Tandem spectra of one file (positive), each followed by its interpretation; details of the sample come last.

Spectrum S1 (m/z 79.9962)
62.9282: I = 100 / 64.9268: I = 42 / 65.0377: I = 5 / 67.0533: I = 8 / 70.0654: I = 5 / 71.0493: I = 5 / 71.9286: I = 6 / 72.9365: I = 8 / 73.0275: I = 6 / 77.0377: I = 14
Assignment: Likely inorganic or metal-containing ion. Observed at 539 s.

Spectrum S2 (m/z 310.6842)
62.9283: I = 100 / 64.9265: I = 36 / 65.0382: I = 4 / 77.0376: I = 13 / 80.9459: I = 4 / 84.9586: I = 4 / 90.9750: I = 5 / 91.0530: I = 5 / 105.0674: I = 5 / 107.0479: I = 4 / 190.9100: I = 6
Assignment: Likely inorganic or metal-containing ion. Observed at 583 s.

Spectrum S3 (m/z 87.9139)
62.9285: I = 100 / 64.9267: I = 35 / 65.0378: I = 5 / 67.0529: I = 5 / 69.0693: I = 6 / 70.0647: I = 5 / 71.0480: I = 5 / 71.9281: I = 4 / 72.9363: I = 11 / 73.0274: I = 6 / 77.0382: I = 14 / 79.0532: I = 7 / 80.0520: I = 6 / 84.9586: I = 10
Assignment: Likely inorganic or metal-containing ion. Observed at 538 s.

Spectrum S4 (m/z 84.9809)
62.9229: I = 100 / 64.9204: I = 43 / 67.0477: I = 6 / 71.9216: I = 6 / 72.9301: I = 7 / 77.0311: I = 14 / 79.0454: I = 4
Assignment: Likely inorganic or metal-containing ion. Observed at 547 s.

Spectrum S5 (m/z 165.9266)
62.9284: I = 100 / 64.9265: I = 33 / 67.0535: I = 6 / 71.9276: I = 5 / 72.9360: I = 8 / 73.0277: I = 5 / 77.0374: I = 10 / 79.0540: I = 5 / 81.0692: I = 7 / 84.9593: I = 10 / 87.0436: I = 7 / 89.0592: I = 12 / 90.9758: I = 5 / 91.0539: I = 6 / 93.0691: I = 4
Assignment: Likely inorganic or metal-containing ion. Observed at 540 s.

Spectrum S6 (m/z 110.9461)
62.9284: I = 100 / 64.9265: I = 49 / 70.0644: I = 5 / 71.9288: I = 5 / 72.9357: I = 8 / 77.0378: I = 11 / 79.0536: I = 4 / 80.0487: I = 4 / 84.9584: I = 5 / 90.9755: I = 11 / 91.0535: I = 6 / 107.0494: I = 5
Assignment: Likely inorganic or metal-containing ion. A better scan would help confirm this. Observed at 565 s.

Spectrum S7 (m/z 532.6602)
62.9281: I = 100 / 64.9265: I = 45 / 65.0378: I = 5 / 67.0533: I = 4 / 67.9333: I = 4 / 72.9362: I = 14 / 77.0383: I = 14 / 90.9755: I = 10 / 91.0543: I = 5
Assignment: Likely inorganic or metal-containing ion. Observed at 555 s.

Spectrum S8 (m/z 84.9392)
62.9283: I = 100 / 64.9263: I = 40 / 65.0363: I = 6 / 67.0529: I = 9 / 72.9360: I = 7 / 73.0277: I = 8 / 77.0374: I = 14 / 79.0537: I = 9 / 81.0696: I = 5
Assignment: Likely inorganic or metal-containing ion. Observed at 587 s.

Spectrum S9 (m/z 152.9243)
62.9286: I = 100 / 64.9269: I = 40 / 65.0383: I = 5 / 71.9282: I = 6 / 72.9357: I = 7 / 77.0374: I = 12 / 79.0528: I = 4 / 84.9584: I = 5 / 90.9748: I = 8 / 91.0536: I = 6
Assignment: Likely inorganic or metal-containing ion. Observed at 551 s.

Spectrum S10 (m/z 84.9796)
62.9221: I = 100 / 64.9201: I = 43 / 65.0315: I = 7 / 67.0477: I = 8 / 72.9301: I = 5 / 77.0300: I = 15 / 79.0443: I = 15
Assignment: Likely inorganic or metal-containing ion. Observed at 597 s.

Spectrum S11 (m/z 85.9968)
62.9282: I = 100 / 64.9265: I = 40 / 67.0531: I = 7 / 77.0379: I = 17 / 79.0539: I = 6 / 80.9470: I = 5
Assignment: Likely inorganic or metal-containing ion. Observed at 594 s.

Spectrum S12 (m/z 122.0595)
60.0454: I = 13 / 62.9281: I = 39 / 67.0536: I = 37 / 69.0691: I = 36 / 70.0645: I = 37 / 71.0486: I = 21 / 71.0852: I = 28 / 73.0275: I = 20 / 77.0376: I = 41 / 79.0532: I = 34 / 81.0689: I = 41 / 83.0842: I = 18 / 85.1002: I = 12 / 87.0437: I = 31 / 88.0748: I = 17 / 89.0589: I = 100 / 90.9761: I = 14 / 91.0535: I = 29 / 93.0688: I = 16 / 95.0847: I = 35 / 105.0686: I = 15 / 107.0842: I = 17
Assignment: Best ion formula, uncertain: C7H8NO+. The call may need more than this one scan. Much of the strong signal is not assigned to this ion. Observed at 313 s.

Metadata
Instrument: 6540 Q-TOF LC/MS
Preparation in this study: Purified toxin standards analysed by reverse-phase LC-MS/MS on an Agilent 6540 Q-TOF.
Study design: Each run is a single purified toxin, so there are no biological comparison groups.
This injection: run type: standard
Title: MetaboLights MTBLS599 - GNPS Marine toxins spectral database for dereplication purpose
Keywords: GNPS Metabolomics MetaboLights
Repository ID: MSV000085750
